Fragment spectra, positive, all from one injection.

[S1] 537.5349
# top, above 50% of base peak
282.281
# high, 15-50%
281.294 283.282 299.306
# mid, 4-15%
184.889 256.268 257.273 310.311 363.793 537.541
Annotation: The ion is C34H69N2O2+. Retention 9.4 min.

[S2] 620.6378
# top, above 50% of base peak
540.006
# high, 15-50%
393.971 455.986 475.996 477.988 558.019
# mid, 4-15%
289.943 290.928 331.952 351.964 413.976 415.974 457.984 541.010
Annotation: Reads as inorganic or metal-containing ion. This scan alone may not settle the call. Retention 9.6 min.

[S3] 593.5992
# top, above 50% of base peak
310.312 [C20H40NO+]
# high, 15-50%
309.328 [C20H41N2+] 311.315 327.338 [C20H43N2O+]
# mid, 4-15%
328.345 593.601 [C38H77N2O2+ (precursor)]
Annotation: Likely CCCCCCCCCCCCCCCCCC(=O)NCCNC(=O)CCCCCCCCCCCCCCCCC or a close isomer (C38H76N2O2, [M+H]+). Class: Fatty Acyls. Retention 9.7 min.
Chance of each structure for C38H76N2O2 [M+H]+: CCCCCCCCCCCCCCCCCC(=O)NCCNC(=O)CCCCCCCCCCCCCCCCC (75%); something else (25%)

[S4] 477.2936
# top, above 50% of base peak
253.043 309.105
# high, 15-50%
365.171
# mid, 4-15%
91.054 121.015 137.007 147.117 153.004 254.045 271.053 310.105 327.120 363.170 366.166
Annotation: Small ions: 147.117 C11H15+, 91.054 C7H7+. No confident formula. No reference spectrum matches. Retention 10.0 min.

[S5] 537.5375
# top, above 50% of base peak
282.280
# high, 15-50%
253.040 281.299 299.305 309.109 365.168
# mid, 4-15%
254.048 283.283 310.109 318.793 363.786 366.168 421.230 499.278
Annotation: Likely N-[2-(hexadecanoylamino)ethyl]hexadecanamide, CCCCCCCCCCCCCCCC(=O)NCCNC(=O)CCCCCCCCCCCCCCC or a close isomer (C34H68N2O2, [M+H]+). Retention 10.0 min.

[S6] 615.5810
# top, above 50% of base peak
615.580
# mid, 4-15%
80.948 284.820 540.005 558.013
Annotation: The ion is C38H76N2NaO2+. This ion alone may not settle the call. Retention 10.1 min.

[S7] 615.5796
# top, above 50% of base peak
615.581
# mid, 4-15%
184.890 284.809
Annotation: Reads as inorganic or metal-containing ion. Retention 10.1 min.

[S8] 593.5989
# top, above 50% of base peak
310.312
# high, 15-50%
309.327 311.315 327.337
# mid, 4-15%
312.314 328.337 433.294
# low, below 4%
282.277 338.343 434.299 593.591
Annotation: Tentative composition C38H77N2O2+. The call may need more than this one scan. Retention 10.2 min.

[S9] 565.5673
# top, above 50% of base peak
282.280 [C18H36NO+] 310.311 [C20H40NO+]
# high, 15-50%
281.295 [C18H37N2+] 283.283 299.306 [C18H39N2O+] 309.327 [C20H41N2+] 311.314 327.337 [C20H43N2O+]
# mid, 4-15%
300.310 328.340 565.566 [C36H73N2O2+ (precursor)]
Annotation: Likely N-[2-(hexadecanoylamino)ethyl]octadecanamide, CCCCCCCCCCCCCCCCCC(=O)NCCNC(=O)CCCCCCCCCCCCCCC or a close isomer (C36H72N2O2, [M+H]+). Class: Fatty Acyls. Retention 10.4 min.
Chance of each structure for C36H72N2O2 [M+H]+: N-[2-(hexadecanoylamino)ethyl]octadecanamide, CCCCCCCCCCCCCCCCCC(=O)NCCNC(=O)CCCCCCCCCCCCCCC (73%); something else (27%)

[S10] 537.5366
# top, above 50% of base peak
282.280 [C18H36NO+]
# high, 15-50%
283.283 299.307 [C18H39N2O+]
# mid, 4-15%
281.296 [C18H37N2+] 300.309 309.107 318.793 336.799 363.174 363.789 381.800 408.786 426.794 471.797
Annotation: [M+H]+ of C34H68N2O2; a weak lead is N-[2-(hexadecanoylamino)ethyl]hexadecanamide, CCCCCCCCCCCCCCCC(=O)NCCNC(=O)CCCCCCCCCCCCCCC or something close to it. This scan alone may not settle the call. Retention 10.5 min.
Chance of each structure for C34H68N2O2 [M+H]+: N-[2-(hexadecanoylamino)ethyl]hexadecanamide, CCCCCCCCCCCCCCCC(=O)NCCNC(=O)CCCCCCCCCCCCCCC (54%); something else (46%)

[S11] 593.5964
# top, above 50% of base peak
310.310 [C20H40NO+]
# high, 15-50%
309.324 311.311 327.334
# mid, 4-15%
179.003 197.016 328.340 433.295 434.303 593.591 [C38H77N2O2+ (precursor)]
# low, below 4%
590.558
Annotation: Tentative composition C38H77N2O2+. This scan alone may not settle the call. Retention 10.8 min.
Chance of each structure for C38H76N2O2 [M+H]+: CCCCCCCCCCCCCCCCCC(=O)NCCNC(=O)CCCCCCCCCCCCCCCCC (27%); N-(2-aminoethyl)-N-octadecanoyloctadecanamide, CCCCCCCCCCCCCCCCCC(=O)N(CCN)C(=O)CCCCCCCCCCCCCCCCC (7%); something else (66%)

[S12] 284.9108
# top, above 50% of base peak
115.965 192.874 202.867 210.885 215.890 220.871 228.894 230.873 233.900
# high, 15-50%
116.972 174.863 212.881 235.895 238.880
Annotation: Reads as inorganic or metal-containing ion. Retention 10.8 min.

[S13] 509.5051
# top, above 50% of base peak
254.248 [C16H32NO+] 282.280 [C18H36NO+]
# high, 15-50%
226.218 253.265 [C16H33N2+] 255.252 283.284 310.311 [C20H40NO+]
# mid, 4-15%
243.243 [C14H31N2O+] 271.275 [C16H35N2O+] 281.296 [C18H37N2+] 299.305 [C18H39N2O+] 311.313 509.501 [C32H65N2O2+ (precursor)]
# low, below 4%
225.232
Annotation: [M+H]+ of C32H64N2O2; a weak lead is N-[2-(tetradecanoylamino)ethyl]hexadecanamide, CCCCCCCCCCCCCCCC(=O)NCCNC(=O)CCCCCCCCCCCCC or something close to it. Class: Fatty Acyls. Retention 10.9 min.
Chance of each structure for C32H64N2O2 [M+H]+: N-[2-(tetradecanoylamino)ethyl]hexadecanamide, CCCCCCCCCCCCCCCC(=O)NCCNC(=O)CCCCCCCCCCCCC (50%); something else (50%)

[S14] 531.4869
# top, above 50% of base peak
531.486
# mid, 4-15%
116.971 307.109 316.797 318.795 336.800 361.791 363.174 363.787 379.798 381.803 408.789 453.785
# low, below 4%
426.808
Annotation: The ion is C32H64N2NaO2+. This ion alone may not settle the call. Retention 10.9 min.

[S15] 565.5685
# top, above 50% of base peak
282.280 [C18H36NO+] 310.312
# high, 15-50%
283.282 299.305 [C18H39N2O+] 311.316 327.338 [C20H43N2O+]
# mid, 4-15%
281.294 [C18H37N2+] 309.326 [C20H41N2+] 312.314 328.341 565.567 [C36H73N2O2+ (precursor)]
# low, below 4%
300.309
Annotation: Likely N-[2-(hexadecanoylamino)ethyl]octadecanamide, CCCCCCCCCCCCCCCCCC(=O)NCCNC(=O)CCCCCCCCCCCCCCC or a close isomer (C36H72N2O2, [M+H]+). Class: Fatty Acyls. Retention 10.9 min.
Chance of each structure for C36H72N2O2 [M+H]+: N-[2-(hexadecanoylamino)ethyl]octadecanamide, CCCCCCCCCCCCCCCCCC(=O)NCCNC(=O)CCCCCCCCCCCCCCC (73%); something else (27%)

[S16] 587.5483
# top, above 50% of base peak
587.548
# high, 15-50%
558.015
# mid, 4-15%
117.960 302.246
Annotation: The ion is C36H72N2NaO2+. This ion alone may not settle the call. Retention 11.0 min.

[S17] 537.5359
# top, above 50% of base peak
282.279 [C18H36NO+]
# high, 15-50%
283.282 299.305 [C18H39N2O+]
# mid, 4-15%
281.297 318.793 336.803 363.173 363.790 381.799 408.792 426.797 453.782
# low, below 4%
115.963 117.958
Annotation: [M+H]+ of C34H68N2O2; a weak lead is N-[2-(hexadecanoylamino)ethyl]hexadecanamide, CCCCCCCCCCCCCCCC(=O)NCCNC(=O)CCCCCCCCCCCCCCC or something close to it. Class: Fatty Acyls. Retention 11.0 min.
Chance of each structure for C34H68N2O2 [M+H]+: N-[2-(hexadecanoylamino)ethyl]hexadecanamide, CCCCCCCCCCCCCCCC(=O)NCCNC(=O)CCCCCCCCCCCCCCC (65%); something else (35%)

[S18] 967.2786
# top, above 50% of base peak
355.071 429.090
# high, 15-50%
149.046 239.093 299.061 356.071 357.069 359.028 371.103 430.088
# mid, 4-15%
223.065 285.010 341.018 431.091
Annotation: Reads as siloxane background ion. Retention 11.1 min.

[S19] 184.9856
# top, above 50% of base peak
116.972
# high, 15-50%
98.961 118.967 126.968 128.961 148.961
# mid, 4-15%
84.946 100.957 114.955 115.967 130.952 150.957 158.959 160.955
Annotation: Reads as inorganic or metal-containing ion. Retention 11.3 min.

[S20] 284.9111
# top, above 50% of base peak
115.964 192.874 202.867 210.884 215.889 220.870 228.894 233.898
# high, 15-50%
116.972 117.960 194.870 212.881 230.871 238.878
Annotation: Reads as inorganic or metal-containing ion. Retention 11.4 min.

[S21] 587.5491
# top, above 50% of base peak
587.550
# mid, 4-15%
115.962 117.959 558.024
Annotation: Reads as inorganic or metal-containing ion. This scan alone may not settle the call. Retention 11.5 min.

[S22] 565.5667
# top, above 50% of base peak
282.279 [C18H36NO+] 310.312 [C20H40NO+]
# high, 15-50%
281.296 283.284 299.307 [C18H39N2O+] 309.329 327.336 [C20H43N2O+]
# mid, 4-15%
117.959 242.831 300.312 311.312 328.340 563.379 565.563 [C36H73N2O2+ (precursor)]
Annotation: Likely N-[2-(hexadecanoylamino)ethyl]octadecanamide, CCCCCCCCCCCCCCCCCC(=O)NCCNC(=O)CCCCCCCCCCCCCCC or a close isomer (C36H72N2O2, [M+H]+). Class: Fatty Acyls. Retention 11.5 min.
Chance of each structure for C36H72N2O2 [M+H]+: N-[2-(hexadecanoylamino)ethyl]octadecanamide, CCCCCCCCCCCCCCCCCC(=O)NCCNC(=O)CCCCCCCCCCCCCCC (73%); something else (27%)

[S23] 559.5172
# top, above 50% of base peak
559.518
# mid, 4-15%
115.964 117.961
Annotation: Tentative composition C34H68N2NaO2+. This ion alone may not settle the call. Retention 11.6 min.

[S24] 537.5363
# top, above 50% of base peak
282.280 [C18H36NO+]
# high, 15-50%
281.296 [C18H37N2+] 283.284 299.306 [C18H39N2O+]
# mid, 4-15%
300.308
Annotation: [M+H]+ of C34H68N2O2; a weak lead is N-[2-(hexadecanoylamino)ethyl]hexadecanamide, CCCCCCCCCCCCCCCC(=O)NCCNC(=O)CCCCCCCCCCCCCCC or something close to it. Class: Fatty Acyls. Retention 11.7 min.
Chance of each structure for C34H68N2O2 [M+H]+: N-[2-(hexadecanoylamino)ethyl]hexadecanamide, CCCCCCCCCCCCCCCC(=O)NCCNC(=O)CCCCCCCCCCCCCCC (68%); something else (32%)

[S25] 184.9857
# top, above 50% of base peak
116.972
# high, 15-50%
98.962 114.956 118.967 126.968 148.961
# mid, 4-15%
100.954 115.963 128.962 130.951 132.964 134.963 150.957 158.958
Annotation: Reads as inorganic or metal-containing ion. Retention 11.9 min.

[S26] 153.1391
# top, above 50% of base peak
153.139 [C9H17N2+ (precursor)]
# mid, 4-15%
96.081 [C6H10N+ (C3H7N lost)] 111.092 [C6H11N2+ (C3H6 lost)] 125.108 [C7H13N2+ (C2H4 lost)]
# low, below 4%
95.064 108.076 109.073 110.072 123.094 138.117
Annotation: Tentative composition C9H17N2+. Class: Azepanes. This scan alone may not settle the call. Retention 12.2 min.

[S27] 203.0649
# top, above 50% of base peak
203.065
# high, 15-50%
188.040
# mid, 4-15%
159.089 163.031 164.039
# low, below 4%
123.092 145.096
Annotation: Tentative composition C11H11N2S+. This scan alone may not settle the call. Retention 12.2 min.

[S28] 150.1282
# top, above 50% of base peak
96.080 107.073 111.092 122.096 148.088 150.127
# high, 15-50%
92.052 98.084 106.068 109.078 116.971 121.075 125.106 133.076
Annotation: The ion is C10H16N+. This scan alone may not settle the call. Some main peaks are unassigned, so the spectrum may be mixed. Retention 12.2 min.

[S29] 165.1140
# top, above 50% of base peak
124.087 [C6H10N3+ (C2H3N lost)]
# high, 15-50%
83.060 [C4H7N2+ (C4H6N2 lost)] 107.060 [C6H7N2+ (C2H6N2 lost)] 121.088 123.093 148.089 163.099
# mid, 4-15%
66.033 106.064 109.076 [C6H9N2+ (C2H4N2 lost)] 122.079 123.077 147.092 148.115
Annotation: Tentative composition C8H13N4+. Retention 12.2 min.

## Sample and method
Sample origin: Acinonyx jubatus
Mass spectrometer: maXis
Preparation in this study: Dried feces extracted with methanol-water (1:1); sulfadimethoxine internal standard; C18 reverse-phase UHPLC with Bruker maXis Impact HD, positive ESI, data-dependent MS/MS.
Time: DAY 2
Treatment: diet change to new meat diet
Method: C18 positive ESI maXis
Health: healthy
Material: feces
Dataset: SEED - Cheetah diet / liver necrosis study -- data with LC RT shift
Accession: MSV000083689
